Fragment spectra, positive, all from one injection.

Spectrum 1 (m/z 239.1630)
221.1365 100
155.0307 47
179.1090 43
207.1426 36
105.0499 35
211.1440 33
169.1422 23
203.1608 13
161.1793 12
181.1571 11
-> Composition C14H23O3+; not identified further. This scan alone may not settle the call. Much of the strong signal is not assigned to this ion. RT 380 s.

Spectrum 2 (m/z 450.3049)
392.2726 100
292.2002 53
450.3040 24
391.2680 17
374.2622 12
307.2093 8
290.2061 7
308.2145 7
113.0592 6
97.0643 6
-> Small ions: 113.0592 C6H9O2+, 97.0643 C6H9O+. Tentative formulas, best first: C22H44NO8+, score 0.16. RT 385 s.

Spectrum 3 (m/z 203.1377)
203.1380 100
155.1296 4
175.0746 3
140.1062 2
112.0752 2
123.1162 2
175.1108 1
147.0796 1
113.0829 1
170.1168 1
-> Tentative composition C9H19N2O3+. This scan alone may not settle the call. RT 385 s.

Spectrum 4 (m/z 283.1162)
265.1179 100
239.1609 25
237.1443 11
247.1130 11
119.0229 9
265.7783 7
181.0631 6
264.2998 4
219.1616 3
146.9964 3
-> Tentative composition C14H19O6+. This scan alone may not settle the call. Much of the strong signal is not assigned to this ion. RT 393 s.

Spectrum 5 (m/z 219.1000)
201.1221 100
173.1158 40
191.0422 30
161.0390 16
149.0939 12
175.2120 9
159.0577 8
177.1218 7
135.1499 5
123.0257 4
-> Composition C13H15O3+; not identified further. This scan alone may not settle the call. Much of the strong signal is not assigned to this ion. RT 402 s.

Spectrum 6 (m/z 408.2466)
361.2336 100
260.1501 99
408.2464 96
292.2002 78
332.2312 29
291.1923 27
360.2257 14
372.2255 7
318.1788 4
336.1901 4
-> Tentative formulas, best first: C21H34N3O5+, score 0.55. If right, neutral C21H33N3O5, [M+H]+. Under C21H34N3O5+: assigned ions: 372.2255 C21H30N3O3+, 360.2257 C20H30N3O3+, 336.1901 C17H26N3O4+, 332.2312 C19H30N3O2+, 318.1788 C17H24N3O3+, 292.2002 C16H26N3O2+. RT 405 s.

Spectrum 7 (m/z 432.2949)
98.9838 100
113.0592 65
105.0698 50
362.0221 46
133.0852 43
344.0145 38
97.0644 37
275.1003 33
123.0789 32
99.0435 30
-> Small ions: 133.0852 C6H13O3+, 113.0592 C6H9O2+, 105.0698 C8H9+, 97.0644 C6H9O+. RT 411 s.

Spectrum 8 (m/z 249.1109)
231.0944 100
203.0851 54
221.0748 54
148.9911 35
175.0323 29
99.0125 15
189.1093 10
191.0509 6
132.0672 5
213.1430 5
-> Composition C14H17O4+; not identified further. This scan alone may not settle the call. Much of the strong signal is not assigned to this ion. RT 419 s.

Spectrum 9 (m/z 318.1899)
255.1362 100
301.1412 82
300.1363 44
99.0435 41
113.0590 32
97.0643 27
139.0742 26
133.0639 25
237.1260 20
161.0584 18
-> Tentative composition C15H28NO6+. The call may need more than this one scan. RT 424 s.

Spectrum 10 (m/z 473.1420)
473.1419 100 C24H25O10+ (precursor)
429.1158 53 C22H21O9+ (C2H4O lost)
403.1004 14 C20H19O9+ (C4H6O lost)
385.0900 10 C20H17O8+ (C4H8O2 lost)
193.0485 9 C10H9O4+
149.0225 2 C8H5O3+
-> Tentatively O=C1OCCOCCOC(=O)c2cccc(c2)C(=O)OCCOCCOC(=O)c2cccc1c2 or a related isomer (C24H24O10, [M+H]+). RT 431 s.
Candidates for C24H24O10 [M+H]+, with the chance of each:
  O=C1OCCOCCOC(=O)c2ccc(cc2)C(=O)OCCOCCOC(=O)c2ccc1cc2: 0.30
  O=C1OCCOCCOC(=O)c2cccc(c2)C(=O)OCCOCCOC(=O)c2cccc1c2: 0.26
  O=C1OCCOCCOC(=O)c2ccccc2C(=O)OCCOCCOC(=O)c2ccccc21: 0.05
  none of these: 0.39

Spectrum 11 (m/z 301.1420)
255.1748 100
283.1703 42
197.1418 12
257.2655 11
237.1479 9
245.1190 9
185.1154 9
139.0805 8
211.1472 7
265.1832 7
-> Composition C18H21O4+; not identified further. This scan alone may not settle the call. Much of the strong signal is not assigned to this ion. RT 433 s.

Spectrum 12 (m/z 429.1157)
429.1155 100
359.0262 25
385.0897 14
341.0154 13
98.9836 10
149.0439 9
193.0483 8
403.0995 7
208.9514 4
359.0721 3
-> Ion C22H21O9+, likely [M+H]+ of C22H20O9; structure open. RT 433 s.

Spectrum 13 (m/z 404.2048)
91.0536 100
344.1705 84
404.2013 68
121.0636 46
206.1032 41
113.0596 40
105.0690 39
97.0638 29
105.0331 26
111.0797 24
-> Small ions: 113.0596 C6H9O2+, 105.0690 C8H9+, 91.0536 C7H7+. RT 436 s.

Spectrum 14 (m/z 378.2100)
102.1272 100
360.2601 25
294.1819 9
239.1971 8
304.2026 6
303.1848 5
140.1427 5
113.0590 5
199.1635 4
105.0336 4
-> Small ions: 140.1427 C9H18N+, 102.1272 C6H16N+. Tentative formulas, best first: C17H32NO8+, score 0.36. RT 442 s.

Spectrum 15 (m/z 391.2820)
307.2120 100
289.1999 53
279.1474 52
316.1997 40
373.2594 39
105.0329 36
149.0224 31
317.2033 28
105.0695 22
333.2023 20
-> Small ions: 105.0695 C8H9+. RT 447 s.

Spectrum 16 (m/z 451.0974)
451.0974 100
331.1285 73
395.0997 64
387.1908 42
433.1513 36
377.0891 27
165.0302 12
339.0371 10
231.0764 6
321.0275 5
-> Tentative composition C22H20NaO9+. This ion alone may not settle the call. RT 449 s.

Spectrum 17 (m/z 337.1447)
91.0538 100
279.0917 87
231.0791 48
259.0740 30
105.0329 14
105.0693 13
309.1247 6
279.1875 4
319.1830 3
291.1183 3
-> Small ions: 105.0693 C8H9+, 91.0538 C7H7+. RT 450 s.

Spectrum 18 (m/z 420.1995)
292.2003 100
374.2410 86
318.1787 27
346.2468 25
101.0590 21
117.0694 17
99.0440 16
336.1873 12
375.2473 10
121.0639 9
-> Small ions: 117.0694 C9H9+, 99.0440 C5H7O2+. RT 455 s.

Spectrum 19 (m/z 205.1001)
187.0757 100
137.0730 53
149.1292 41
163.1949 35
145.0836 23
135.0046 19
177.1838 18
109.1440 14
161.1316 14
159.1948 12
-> Tentative composition C16H13+. This ion alone may not settle the call. Much of the strong signal is not assigned to this ion. RT 462 s.

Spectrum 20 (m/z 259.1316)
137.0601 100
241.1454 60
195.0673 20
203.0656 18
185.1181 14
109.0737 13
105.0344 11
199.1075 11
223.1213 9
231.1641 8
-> Composition C16H19O3+; not identified further. This scan alone may not settle the call. RT 464 s.

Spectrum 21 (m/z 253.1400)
253.1412 100 C14H21O4+ (precursor)
164.0823 85 C10H12O2+•
149.0588 67 C9H9O2+ (C5H12O2 lost)
219.1366 20
105.0329 17 C7H5O+ (C7H16O3 lost)
166.0614 8
191.1056 8 C12H15O2+ (C2H6O2 lost)
235.1119 7
167.0694 7 C9H11O3+ (C5H10O lost)
193.0999 7
-> Tentative composition C14H21O4+. RT 476 s.

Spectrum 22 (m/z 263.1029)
149.0588 100 C9H9O2+ (C4H11KO lost)
263.1038 83 C13H20KO3+ (precursor)
177.0900 76 C11H13O2+ (C2H7KO lost)
245.1523 48
105.0330 39 C7H5O+ (C6H15KO2 lost)
217.1208 29
119.0484 27 C8H7O+ (C5H13KO2 lost)
175.1107 25 C12H15O+ (CH5KO2 lost)
189.0899 21
201.1262 19
-> Tentative composition C13H20KO3+. RT 479 s.

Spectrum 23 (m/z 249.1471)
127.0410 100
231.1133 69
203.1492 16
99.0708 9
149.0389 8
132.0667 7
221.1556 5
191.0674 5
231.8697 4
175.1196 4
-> Composition C15H21O3+; not identified further. This scan alone may not settle the call. Much of the strong signal is not assigned to this ion. RT 483 s.

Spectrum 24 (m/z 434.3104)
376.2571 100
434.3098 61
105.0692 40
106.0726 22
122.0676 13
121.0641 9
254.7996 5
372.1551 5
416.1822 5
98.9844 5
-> Small ions: 105.0692 C8H9+. RT 489 s.

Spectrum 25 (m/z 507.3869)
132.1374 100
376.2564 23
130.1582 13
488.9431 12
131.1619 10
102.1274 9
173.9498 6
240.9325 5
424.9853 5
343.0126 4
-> Small ions: 132.1374 C7H18NO+, 130.1582 C8H20N+, 102.1274 C6H16N+. RT 512 s.

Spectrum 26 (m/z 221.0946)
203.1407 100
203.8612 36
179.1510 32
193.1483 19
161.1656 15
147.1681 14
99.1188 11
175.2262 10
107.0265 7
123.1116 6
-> Composition C16H13O+; not identified further. This scan alone may not settle the call. Much of the strong signal is not assigned to this ion. RT 516 s.

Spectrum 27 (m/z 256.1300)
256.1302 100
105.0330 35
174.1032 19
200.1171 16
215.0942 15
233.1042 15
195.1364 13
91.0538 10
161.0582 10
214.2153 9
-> Small ions: 91.0538 C7H7+. RT 523 s.

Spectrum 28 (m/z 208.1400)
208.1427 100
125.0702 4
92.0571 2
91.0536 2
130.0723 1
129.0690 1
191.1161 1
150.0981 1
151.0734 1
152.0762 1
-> Not annotated. RT 533 s.

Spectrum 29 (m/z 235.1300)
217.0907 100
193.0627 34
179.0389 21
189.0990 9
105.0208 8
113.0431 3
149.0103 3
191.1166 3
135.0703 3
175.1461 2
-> Composition C14H19O3+; not identified further. This scan alone may not settle the call. Much of the strong signal is not assigned to this ion. RT 541 s.

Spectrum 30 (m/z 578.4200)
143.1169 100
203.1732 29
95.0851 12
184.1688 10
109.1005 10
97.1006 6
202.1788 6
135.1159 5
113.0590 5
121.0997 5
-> Small ions: 109.1005 C8H13+, 97.1006 C7H13+, 95.0851 C7H11+. RT 551 s.

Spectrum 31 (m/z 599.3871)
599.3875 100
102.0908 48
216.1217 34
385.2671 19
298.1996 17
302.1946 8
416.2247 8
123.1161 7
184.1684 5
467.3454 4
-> Small ions: 123.1161 C9H15+, 102.0908 C5H12NO+. Tentative formulas, best first: C31H55N2O9+, score 0.31. RT 566 s.

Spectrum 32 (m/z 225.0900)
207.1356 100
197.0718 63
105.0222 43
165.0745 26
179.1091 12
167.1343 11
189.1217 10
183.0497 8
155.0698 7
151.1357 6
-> Composition C15H13O2+; not identified further. This scan alone may not settle the call. Much of the strong signal is not assigned to this ion. RT 581 s.

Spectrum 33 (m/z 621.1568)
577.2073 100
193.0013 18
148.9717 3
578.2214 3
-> Tentative composition C32H29O13+. This ion alone may not settle the call. Much of the strong signal is not assigned to this ion. RT 584 s.

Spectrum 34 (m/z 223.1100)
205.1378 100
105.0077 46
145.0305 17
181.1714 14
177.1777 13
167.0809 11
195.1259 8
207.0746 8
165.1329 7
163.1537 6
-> Tentative composition C16H15O+. This scan alone may not settle the call. Much of the strong signal is not assigned to this ion. RT 592 s.

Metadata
Organism: Homo sapiens
Instrument: LTQ Orbitrap Velos
Sample metadata: extract: MPLEx chloroform/methanol, lipid phase; time: 48 h; material: primary human airway epithelial cells; treatment: icMERS-CoV infection; method: lipidomics, positive mode, LC-MS/MS, LTQ Orbitrap Velos
Data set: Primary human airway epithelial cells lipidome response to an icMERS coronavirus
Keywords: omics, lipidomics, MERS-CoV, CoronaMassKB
